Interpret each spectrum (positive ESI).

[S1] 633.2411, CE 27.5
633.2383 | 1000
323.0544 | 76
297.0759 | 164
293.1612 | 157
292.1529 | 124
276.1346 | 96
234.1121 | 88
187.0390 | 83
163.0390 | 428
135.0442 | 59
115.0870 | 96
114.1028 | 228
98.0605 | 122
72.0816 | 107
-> Low-mass fragments fit 115.0870 C5H11N2O+, 114.1028 C5H12N3+, 98.0605 C5H8NO+.

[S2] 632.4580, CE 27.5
632.4559 | 434 [C30H66NO12+ (precursor)]
615.4268 | 244
542.2943 | 87
528.3176 | 178
370.1577 | 90
357.8497 | 77
242.0755 | 89
230.1264 | 142
229.1227 | 171 [C15H17O2+]
177.1129 | 110 [C8H17O4+]
133.0865 | 164 [C6H13O3+]
89.0604 | 1000 [C4H9O2+]
71.0862 | 323 [C5H11+]
57.0706 | 97 [C4H9+]
-> Tentative composition C30H66NO12+.
Ranked candidates for C30H62O12 [M+NH4]+: CCCCCCCCOCCOCCOCCOCCOCCOCCOCCOCCOCCOCCOCCO (0.14); other (0.86)

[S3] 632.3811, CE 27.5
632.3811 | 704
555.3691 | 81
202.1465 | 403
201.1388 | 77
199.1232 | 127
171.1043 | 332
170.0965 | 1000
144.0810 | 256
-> Low-mass fragments fit 170.0965 C12H12N+, 144.0810 C10H10N+.

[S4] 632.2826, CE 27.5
632.2819 | 1000 [C31H42N3O11+ (precursor)]
470.2290 | 150 [C25H32N3O6+]
453.2025 | 226 [C25H29N2O6+]
452.2182 | 89 [C25H30N3O5+]
382.1288 | 60 [C21H20NO6+]
371.1594 | 58 [C17H25NO8+•]
283.0593 | 88 [C14H9N3O4+•]
163.0393 | 127 [C9H7O3+]
155.1179 | 182 [C8H15N2O+]
129.1387 | 70 [C7H17N2+]
112.1126 | 89 [C7H14N+]
84.0816 | 86 [C5H10N+]
72.0816 | 159 [C4H10N+]
70.0658 | 74 [C4H8N+]
-> C31H42N3O11+; most likely C31H41N3O11 as [M+H]+. No structure assigned.
Ranked candidates for C31H41N3O11 [M+H]+: O=C1C=Cc2ccc(O)c(c2)Oc2cc(OC3OC(CO)C(O)C(O)C3O)c(O)cc2CCC(=O)NCCCCNCCCN1 (0.38); other (0.62)

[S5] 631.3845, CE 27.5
363.1805 | 636 [C20H27O6+]
361.1642 | 519 [C20H25O6+]
345.1693 | 431 [C20H25O5+]
343.1522 | 165
329.1078 | 125
191.1067 | 173 [C12H15O2+]
189.0909 | 464 [C12H13O2+]
181.0851 | 1000
167.0703 | 672 [C9H11O3+]
159.0800 | 144 [C11H11O+]
157.0651 | 190 [C11H9O+]
131.0857 | 138 [C10H11+]
95.0861 | 167 [C7H11+]
81.0705 | 265 [C6H9+]
-> Tentative composition C36H55O9+.

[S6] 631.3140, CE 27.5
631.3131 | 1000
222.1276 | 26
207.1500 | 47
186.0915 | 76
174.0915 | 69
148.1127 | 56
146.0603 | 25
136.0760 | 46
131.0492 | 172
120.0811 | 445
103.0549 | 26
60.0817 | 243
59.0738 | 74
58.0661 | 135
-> Low-mass fragments fit 148.1127 C10H14N+, 136.0760 C8H10NO+, 120.0811 C8H10N+, 103.0549 C8H7+. Possible markers: 120.0811 (phenylalanine immonium).

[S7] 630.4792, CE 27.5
630.4793 | 568 [C31H68NO11+ (precursor)]
613.4525 | 368 [C31H65O11+ (NH3 lost)]
459.2798 | 86 [C20H43O11+]
243.2322 | 56 [C15H31O2+]
177.1119 | 76 [C8H17O4+]
133.0862 | 290 [C6H13O3+]
117.0916 | 54 [C6H13O2+]
89.0604 | 1000 [C4H9O2+]
87.0448 | 82 [C4H7O2+]
85.1018 | 189 [C6H13+]
73.0656 | 65 [C4H9O+]
71.0864 | 246 [C5H11+]
57.0709 | 325 [C4H9+]
-> Tentatively CCCCCCCCCCCOCCOCCOCCOCCOCCOCCOCCOCCOCCOCCO or a related isomer (C31H64O11, [M+NH4]+). Likely class: Organooxygen compounds.
Ranked candidates for C31H64O11 [M+NH4]+: CCCCCCCCCCCOCCOCCOCCOCCOCCOCCOCCOCCOCCOCCO (0.59); other (0.41)

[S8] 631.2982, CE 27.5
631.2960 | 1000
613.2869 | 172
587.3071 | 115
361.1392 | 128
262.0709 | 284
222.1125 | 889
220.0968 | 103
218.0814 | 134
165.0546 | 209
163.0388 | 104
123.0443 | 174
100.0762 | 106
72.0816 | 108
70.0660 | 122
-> Tentative formulas, best first: C31H43N4O10+ (score 0.30, explains 90%). Mass differences fit H2O to 613.2869. Low-mass fragments fit 123.0443 C7H7O2+, 100.0762 C5H10NO+.

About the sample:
Organism listed for the study: Selaginella moellendorffii
Acquired on: Q Exactive
Title: Reference metabolome of Selaginella moellendorffii, several tissues, redundant spectra removed
